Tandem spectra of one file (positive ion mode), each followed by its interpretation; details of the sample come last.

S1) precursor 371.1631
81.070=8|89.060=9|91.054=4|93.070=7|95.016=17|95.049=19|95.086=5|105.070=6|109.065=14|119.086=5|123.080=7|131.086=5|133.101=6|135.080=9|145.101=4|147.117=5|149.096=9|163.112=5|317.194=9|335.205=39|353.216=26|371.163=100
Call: By mass alone: 163.112 C11H15O+, 147.117 C11H15+, 145.101 C11H13+, 133.101 C10H13+, 131.086 C10H11+, 119.086 C9H11+, 109.065 C7H9O+, 105.070 C8H9+, 95.086 C7H11+, 95.049 C6H7O+, 93.070 C7H9+, 91.054 C7H7+, 89.060 C4H9O2+, 81.070 C6H9+. Often a marker: 89.060 (polyethylene glycol unit); isomers are possible. Elutes at 435 s.

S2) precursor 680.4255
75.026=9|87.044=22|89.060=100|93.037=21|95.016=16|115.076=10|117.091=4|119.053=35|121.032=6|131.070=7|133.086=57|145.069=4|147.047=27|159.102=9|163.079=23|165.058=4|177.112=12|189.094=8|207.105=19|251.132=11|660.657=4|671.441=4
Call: By mass alone: 159.102 C8H15O3+, 133.086 C6H13O3+, 131.070 C6H11O3+, 115.076 C6H11O2+, 89.060 C4H9O2+, 87.044 C4H7O2+. Often a marker: 133.086 (polyethylene glycol unit), 89.060 (polyethylene glycol unit); isomers are possible. Elutes at 436 s.

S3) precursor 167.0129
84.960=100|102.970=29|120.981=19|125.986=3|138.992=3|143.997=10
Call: Reads as inorganic or metal-containing ion. Elutes at 439 s.

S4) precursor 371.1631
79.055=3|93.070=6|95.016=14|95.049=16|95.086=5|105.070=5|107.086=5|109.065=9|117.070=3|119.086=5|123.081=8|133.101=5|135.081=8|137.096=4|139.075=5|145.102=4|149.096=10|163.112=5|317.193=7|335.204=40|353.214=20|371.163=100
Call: By mass alone: 163.112 C11H15O+, 145.102 C11H13+, 135.081 C9H11O+, 133.101 C10H13+, 123.081 C8H11O+, 119.086 C9H11+, 117.070 C9H9+, 107.086 C8H11+, 105.070 C8H9+, 95.086 C7H11+, 95.049 C6H7O+, 93.070 C7H9+, 79.055 C6H7+. Elutes at 441 s.

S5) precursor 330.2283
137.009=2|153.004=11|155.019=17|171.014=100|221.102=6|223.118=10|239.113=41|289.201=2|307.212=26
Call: Composition C17H32NO5+; not identified further. A better scan would help confirm this. Much of the strong signal is not assigned to this ion. Elutes at 442 s.

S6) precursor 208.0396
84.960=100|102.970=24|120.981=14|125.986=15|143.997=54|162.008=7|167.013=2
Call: Likely calcium adduct ion: CaC7H10N3O2+. Elutes at 444 s.

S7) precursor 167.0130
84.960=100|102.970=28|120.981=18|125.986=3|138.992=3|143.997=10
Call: Reads as inorganic or metal-containing ion. Elutes at 444 s.

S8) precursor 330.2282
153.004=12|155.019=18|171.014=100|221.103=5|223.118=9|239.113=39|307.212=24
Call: Composition C17H32NO5+; not identified further. A better scan would help confirm this. Much of the strong signal is not assigned to this ion. Elutes at 447 s.

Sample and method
Acquired on: Q Exactive
Study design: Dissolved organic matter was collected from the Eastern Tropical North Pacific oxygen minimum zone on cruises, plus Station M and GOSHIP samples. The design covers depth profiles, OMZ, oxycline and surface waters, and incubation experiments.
Run type: blank
Method: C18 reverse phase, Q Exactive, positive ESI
Data set: Lab ETNP 2017 and 2018
